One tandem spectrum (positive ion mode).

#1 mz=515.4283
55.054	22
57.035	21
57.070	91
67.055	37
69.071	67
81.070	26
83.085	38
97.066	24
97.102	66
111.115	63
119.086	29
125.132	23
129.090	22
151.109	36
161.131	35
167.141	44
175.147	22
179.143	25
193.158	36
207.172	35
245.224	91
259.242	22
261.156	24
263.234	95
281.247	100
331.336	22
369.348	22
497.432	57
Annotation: Small ions: 161.131 C12H17+, 125.132 C9H17+, 119.086 C9H11+, 83.085 C6H11+, 81.070 C6H9+, 57.070 C4H9+, 55.054 C4H7+. Formula: undetermined. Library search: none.

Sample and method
Species: Homo sapiens
MS platform: 6545 Q-TOF LC/MS
Dataset: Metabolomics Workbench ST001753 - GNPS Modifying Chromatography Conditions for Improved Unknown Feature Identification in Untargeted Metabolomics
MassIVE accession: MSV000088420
